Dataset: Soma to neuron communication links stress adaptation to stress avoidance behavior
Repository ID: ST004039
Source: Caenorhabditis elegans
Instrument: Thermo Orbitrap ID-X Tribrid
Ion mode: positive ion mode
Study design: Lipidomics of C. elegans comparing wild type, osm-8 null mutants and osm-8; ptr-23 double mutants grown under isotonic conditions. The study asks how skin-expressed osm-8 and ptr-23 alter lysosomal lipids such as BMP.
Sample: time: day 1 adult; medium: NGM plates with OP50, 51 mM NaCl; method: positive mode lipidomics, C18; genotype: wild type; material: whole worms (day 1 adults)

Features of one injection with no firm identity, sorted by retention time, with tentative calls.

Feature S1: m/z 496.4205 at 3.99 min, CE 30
HIGH, > 30 % | 89.0593, 104.1069, 133.0857, 177.1130, 283.1750 [C12H27O7+]
MID, 10–30 % | 59.0601, 88.1119, 184.0730
Which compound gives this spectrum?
Ion formula probably C26H58NO7+. A better scan would help confirm this. Confidence 0.90. The spectrum may be mixed.

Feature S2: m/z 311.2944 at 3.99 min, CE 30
HIGH, > 30 % | 69.0696 [C5H9+], 95.0853 [C7H11+], 101.8521, 109.1010 [C8H13+], 123.0806 [C8H11O+], 151.1483 [C11H19+]
Annotation?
Ion formula probably C20H39O2+. Confidence 0.69. The spectrum may be mixed.

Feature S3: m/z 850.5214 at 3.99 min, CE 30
HIGH, > 30 % | 184.0731 [C5H15NO4P+]
LOW, ≤ 10 % | 185.0768, 667.4467 [C41H64O5P+], 850.5253 [C46H77NO11P+ precursor]
What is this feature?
Ion formula probably C46H77NO11P+. Confidence 0.82.

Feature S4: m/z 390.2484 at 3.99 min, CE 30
HIGH, > 30 % | 88.1120 [C5H14N+], 97.0649 [C6H9O+], 99.0440 [C5H7O2+], 149.0235 [C8H5O3+], 150.0263
MID, 10–30 % | 105.1039
Annotation?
Ion formula probably C19H36NO7+. A better scan would help confirm this. Confidence 0.77.

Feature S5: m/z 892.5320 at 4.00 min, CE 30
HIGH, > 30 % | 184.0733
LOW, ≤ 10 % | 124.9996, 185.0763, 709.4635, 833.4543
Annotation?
Ion formula probably C46H80NNaO12P+. Another ion of the same compound would help confirm this. Confidence 0.73.

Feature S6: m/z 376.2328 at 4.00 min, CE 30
HIGH, > 30 % | 58.9934, 88.1121 [C5H14N+], 96.9584, 97.0643 [C6H9O+], 99.0443 [C5H7O2+], 240.7518
Best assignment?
Ion formula probably C18H34NO7+. A better scan would help confirm this. Confidence 0.86.

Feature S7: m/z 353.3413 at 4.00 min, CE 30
HIGH, > 30 % | 57.0700 [C4H9+], 69.0700 [C5H9+], 83.0856 [C6H11+], 95.0856 [C7H11+], 97.0643 [C6H9O+], 97.1010 [C7H13+], 109.1012 [C8H13+], 111.1169 [C8H15+], 123.0796 [C8H11O+], 123.1170 [C9H15+], 127.1127, 137.1330 [C10H17+], 151.1486 [C11H19+]
MID, 10–30 % | 191.1788 [C14H23+], 221.1177, 265.1381
Annotation?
C23H45O2+; most likely C23H44O2 as [M+H]+. No structure assigned. Confidence 0.75. The spectrum may be mixed.

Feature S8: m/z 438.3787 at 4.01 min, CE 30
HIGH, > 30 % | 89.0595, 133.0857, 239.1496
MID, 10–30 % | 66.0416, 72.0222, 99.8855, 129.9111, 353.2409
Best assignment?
Ion formula probably C23H52NO6+. A better scan would help confirm this. Confidence 0.83.
Ranked candidates for C23H48O6 [M+NH4]+: 2-[2-[2-[2-(2-tridecoxyethoxy)ethoxy]ethoxy]ethoxy]ethanol, CCCCCCCCCCCCCOCCOCCOCCOCCOCCO, p=0.13; other, p=0.87

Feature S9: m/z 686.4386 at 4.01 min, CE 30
HIGH, > 30 % | 184.0732 [C5H15NO4P+]
MID, 10–30 % | 185.0760
LOW, ≤ 10 % | 132.0833, 165.1329, 289.7286, 495.9905
Identity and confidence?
A weak lead: PS O-30:4, C36H64NO9P, [M+H]+. Confidence 0.65.

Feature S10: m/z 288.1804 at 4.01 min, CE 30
HIGH, > 30 % | 88.0757 [C4H10NO+], 106.0863 [C4H12NO2+]
MID, 10–30 % | 150.0271, 165.1795, 227.2022
Identity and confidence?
Composition C14H26NO5+; not identified further. A better scan would help confirm this. Confidence 0.96. The spectrum may be mixed.

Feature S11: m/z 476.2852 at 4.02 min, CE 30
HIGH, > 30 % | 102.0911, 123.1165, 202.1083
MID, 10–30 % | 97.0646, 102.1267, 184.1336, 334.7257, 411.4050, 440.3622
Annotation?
Fragments with one fitting formula: 123.1165 C9H15+, 102.0911 C5H12NO+, 97.0646 C6H9O+. No formula scored well. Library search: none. The spectrum may be mixed.

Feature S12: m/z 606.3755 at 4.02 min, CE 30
HIGH, > 30 % | 184.0731 [C5H15NO4P+]
LOW, ≤ 10 % | 88.1121 [C5H14N+], 95.0850 [C7H11+]
What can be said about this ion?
Ion formula probably C30H57NO9P+. Likely class: Glycerophospholipids. A better scan would help confirm this. Confidence 0.74.

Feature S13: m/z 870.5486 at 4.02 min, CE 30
HIGH, > 30 % | 184.0734 [C5H15NO4P+]
LOW, ≤ 10 % | 185.0766, 824.5061 [C44H75NO11P+], 870.5469 [C46H81NO12P+ precursor]
What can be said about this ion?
Ion formula probably C46H81NO12P+. Confidence 0.82.
Ranked candidates for C46H81NO12P [M+H]+: CCCCCC(O)C=CC1C(=O)CC(O)C1CCCCCCC(=O)OCC(COP(=O)(O)OCC[N+](C)(C)C)OC(=O)CCCCCCCCc1oc(CCC)c(C)c1C, p=0.06; CCCCCC(O)C=CC1C(=O)CC(O)C1CCCCCCC(=O)OC(COC(=O)CCCCCCCCc1oc(CCC)c(C)c1C)COP(=O)(O)OCC[N+](C)(C)C, p=0.06; other, p=0.88

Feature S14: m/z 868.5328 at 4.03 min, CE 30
HIGH, > 30 % | 184.0732 [C5H15NO4P+]
LOW, ≤ 10 % | 102.0911 [C5H12NO+], 123.1165, 216.1219
Which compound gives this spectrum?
Ion formula probably C46H79NO12P+. Confidence 0.69.

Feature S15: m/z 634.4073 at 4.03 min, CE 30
HIGH, > 30 % | 102.0911 [C5H12NO+], 184.0732 [C5H15NO4P+]
MID, 10–30 % | 84.0806 [C5H10N+], 123.1166 [C9H15+], 184.1698 [C11H22NO+], 202.1074 [C9H16NO4+], 284.1842 [C15H26NO4+], 334.7285, 375.7679, 476.3170, 485.2863 [C22H46O9P+]
LOW, ≤ 10 % | 81.0699 [C6H9+], 86.0964, 128.1073, 166.1588 [C11H20N+], 284.6841, 285.1823 [C12H30O5P+], 302.1965 [C15H28NO5+], 324.2185, 325.7239, 335.2315, 367.2590 [C18H40O5P+], 376.2707, 385.2703 [C18H42O6P+], 426.2733, 476.8141, 486.2888, 493.3753, 534.0281, 534.3629, 567.3676, 568.3642, 585.3735, 601.3916, 617.9091, 618.4099
Which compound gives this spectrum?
A weak lead: PC 24:2;O, C32H60NO9P, [M+H]+. A better scan would help confirm this. Confidence 0.79. The spectrum may be mixed.

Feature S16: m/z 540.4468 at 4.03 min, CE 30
HIGH, > 30 % | 89.0595, 133.0858
MID, 10–30 % | 88.1120, 177.1121, 327.2013 [C14H31O8+]
LOW, ≤ 10 % | 70.0733
What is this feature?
[M+NH4]+ of C28H58O8; a weak lead is CCCCCCCCCCCCCCOCCOCCOCCOCCOCCOCCOCCO or something close to it. Confidence 0.60.
Ranked candidates for C28H58O8 [M+NH4]+: CCCCCCCCCCCCCCOCCOCCOCCOCCOCCOCCOCCO, p=0.60; other, p=0.40
